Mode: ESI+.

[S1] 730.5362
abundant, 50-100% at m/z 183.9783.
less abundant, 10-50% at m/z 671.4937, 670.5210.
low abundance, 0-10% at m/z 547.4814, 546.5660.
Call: Ion formula probably C40H77NO8P+. A better scan would help confirm this. It comes off at 50.5 min.

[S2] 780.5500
abundant, 50-100% at m/z 183.9914 [C7H5O4P+•].
less abundant, 10-50% at m/z 721.6021, 639.5781.
low abundance, 0-10% at m/z 762.5020, 735.7760, 722.6595, 717.5997, 597.6882, 392.3105.
Call: Ion formula probably C44H79NO8P+. A better scan would help confirm this. It comes off at 50.7 min.

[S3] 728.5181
abundant, 50-100% at m/z 545.4546, 146.9819 [C2H5NaO4P+].
less abundant, 10-50% at m/z 669.4468 [C35H67NaO8P+], 523.4722.
low abundance, 0-10% at m/z 728.5203 [C38H76NNaO8P+ precursor], 441.2374, 413.2065, 239.2372, 211.2057, 184.0734, 95.0858.
Call: Likely formula C38H76NO8P ([M+Na]+, ion C38H76NNaO8P+). It comes off at 50.7 min.

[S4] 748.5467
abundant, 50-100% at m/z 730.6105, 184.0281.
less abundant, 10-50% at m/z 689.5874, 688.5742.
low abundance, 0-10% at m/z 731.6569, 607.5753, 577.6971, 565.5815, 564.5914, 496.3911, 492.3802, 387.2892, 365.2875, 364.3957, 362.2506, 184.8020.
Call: Ion formula probably C40H79NO9P+. A better scan would help confirm this. It comes off at 51.1 min.

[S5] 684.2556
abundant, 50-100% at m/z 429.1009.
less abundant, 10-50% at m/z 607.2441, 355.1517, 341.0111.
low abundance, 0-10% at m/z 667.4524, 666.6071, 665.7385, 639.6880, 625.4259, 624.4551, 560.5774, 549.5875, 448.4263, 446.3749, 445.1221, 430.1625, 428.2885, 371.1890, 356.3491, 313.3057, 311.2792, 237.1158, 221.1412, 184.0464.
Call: Likely siloxane background ion. A better scan would help confirm this. It comes off at 51.4 min.

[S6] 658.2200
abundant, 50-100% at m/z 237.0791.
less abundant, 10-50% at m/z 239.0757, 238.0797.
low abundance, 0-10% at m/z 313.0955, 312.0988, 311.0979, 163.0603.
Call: Candidate ion formulas, none certain: C29H37N3NaO13+ 0.12. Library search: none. It comes off at 51.4 min.

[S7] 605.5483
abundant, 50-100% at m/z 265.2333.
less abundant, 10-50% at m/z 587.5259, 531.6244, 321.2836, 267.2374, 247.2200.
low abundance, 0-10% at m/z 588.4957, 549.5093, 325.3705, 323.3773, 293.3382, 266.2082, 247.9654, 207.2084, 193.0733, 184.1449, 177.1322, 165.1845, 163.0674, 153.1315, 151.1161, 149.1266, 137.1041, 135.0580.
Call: Ion formula C39H73O4+; adduct and structure open. A better scan would help confirm this. It comes off at 51.5 min.

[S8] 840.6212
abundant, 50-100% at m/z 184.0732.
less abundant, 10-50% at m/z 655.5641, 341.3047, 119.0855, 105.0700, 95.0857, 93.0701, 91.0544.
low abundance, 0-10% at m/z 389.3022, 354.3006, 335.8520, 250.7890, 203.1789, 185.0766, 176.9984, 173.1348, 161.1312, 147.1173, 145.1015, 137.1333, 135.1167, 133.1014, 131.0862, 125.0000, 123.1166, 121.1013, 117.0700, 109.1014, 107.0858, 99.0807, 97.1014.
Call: Low-mass fragments fit 147.1173 C11H15+, 145.1015 C11H13+, 133.1014 C10H13+, 131.0862 C10H11+, 123.1166 C9H15+, 121.1013 C9H13+, 119.0855 C9H11+, 109.1014 C8H13+, 105.0700 C8H9+, 95.0857 C7H11+, 93.0701 C7H9+, 91.0544 C7H7+. Often a marker: 91.0544 (benzyl or tropylium); isomers are possible. Formula: undetermined. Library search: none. It comes off at 51.6 min.

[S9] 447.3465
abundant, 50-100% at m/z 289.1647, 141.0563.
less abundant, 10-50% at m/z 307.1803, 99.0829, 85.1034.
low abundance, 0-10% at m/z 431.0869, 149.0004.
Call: Ion formula probably C28H47O4+. A better scan would help confirm this. Much of the strong signal is not assigned to this ion. It comes off at 51.8 min.

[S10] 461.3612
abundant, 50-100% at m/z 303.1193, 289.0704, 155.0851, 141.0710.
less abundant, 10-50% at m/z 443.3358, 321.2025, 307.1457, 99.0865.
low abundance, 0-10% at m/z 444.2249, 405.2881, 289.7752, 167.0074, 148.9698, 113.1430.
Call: Ion formula C29H49O4+; adduct and structure open. A better scan would help confirm this. Much of the strong signal is not assigned to this ion. It comes off at 52.0 min.

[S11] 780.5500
abundant, 50-100% at m/z 597.4850, 146.9819 [C2H5NaO4P+].
less abundant, 10-50% at m/z 721.4780 [C39H71NaO8P+], 575.5035, 184.0733.
low abundance, 0-10% at m/z 780.5515 [C42H80NNaO8P+ precursor], 465.2381 [C23H39NaO6P+], 441.2377, 263.2366, 109.1013, 95.0857.
Call: Likely formula C42H80NO8P ([M+Na]+, ion C42H80NNaO8P+). It comes off at 52.3 min.

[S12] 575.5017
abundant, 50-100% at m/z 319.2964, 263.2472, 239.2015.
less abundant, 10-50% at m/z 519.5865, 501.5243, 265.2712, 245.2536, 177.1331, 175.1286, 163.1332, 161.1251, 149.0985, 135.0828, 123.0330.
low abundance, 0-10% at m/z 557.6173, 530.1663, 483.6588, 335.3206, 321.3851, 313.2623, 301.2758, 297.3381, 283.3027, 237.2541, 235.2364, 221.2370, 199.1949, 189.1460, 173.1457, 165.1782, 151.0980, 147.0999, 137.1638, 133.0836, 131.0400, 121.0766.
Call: Ion formula probably C37H67O4+. It comes off at 52.6 min.

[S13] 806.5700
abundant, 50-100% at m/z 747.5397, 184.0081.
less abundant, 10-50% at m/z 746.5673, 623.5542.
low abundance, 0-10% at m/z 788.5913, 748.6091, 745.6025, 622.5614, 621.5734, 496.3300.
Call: Ion formula probably C46H81NO8P+. A better scan would help confirm this. It comes off at 52.9 min.

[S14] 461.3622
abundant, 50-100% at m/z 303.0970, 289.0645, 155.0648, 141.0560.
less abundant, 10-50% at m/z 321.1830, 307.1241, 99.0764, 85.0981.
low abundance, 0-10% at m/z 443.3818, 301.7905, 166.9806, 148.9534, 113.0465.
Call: Ion formula probably C29H49O4+. A better scan would help confirm this. Much of the strong signal is not assigned to this ion. It comes off at 53.1 min.

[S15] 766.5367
abundant, 50-100% at m/z 625.5173, 339.2891 [C21H39O3+].
less abundant, 10-50% at m/z 265.2521 [C18H33O+], 203.1789 [C15H23+], 184.0730 [C5H15NO4P+], 121.1011 [C9H13+], 119.0854 [C9H11+], 95.0856 [C7H11+].
low abundance, 0-10% at m/z 393.3001 [C24H41O4+], 361.2731, 330.2784 [C22H36NO+], 269.2262 [C20H29+], 264.2679, 247.2416 [C18H31+], 175.1475, 171.1165, 163.1478, 161.1323, 159.1169, 157.1005, 151.1483, 149.1324 [C11H17+], 147.1167 [C11H15+], 145.1011, 135.1167 [C10H15+], 133.1010 [C10H13+], 131.0853 [C10H11+], 123.1167 [C9H15+], 117.0698 [C9H9+], 111.1167, 109.1012 [C8H13+], 107.0855 [C8H11+], 105.0698 [C8H9+], 97.1011 [C7H13+], 93.0699 [C7H9+], 91.0542 [C7H7+].
Call: Ion formula C43H77NO8P+; adduct and structure open. It comes off at 53.5 min.

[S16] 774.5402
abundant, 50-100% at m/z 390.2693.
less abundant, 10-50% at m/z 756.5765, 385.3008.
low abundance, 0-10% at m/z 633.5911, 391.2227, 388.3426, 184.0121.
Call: Ion formula C45H77NO7P+; adduct and structure open. A better scan would help confirm this. It comes off at 53.6 min.

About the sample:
Sample origin: Mus musculus
Instrument: LTQ Orbitrap Velos
Method: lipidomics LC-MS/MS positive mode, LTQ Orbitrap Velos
Material: lung
Treatment: mock infection (PBS)
Time: 1 days
Project: Mouse lung lipidome response to a wild type infectious clone of H7N9 Influenza virus and mutants
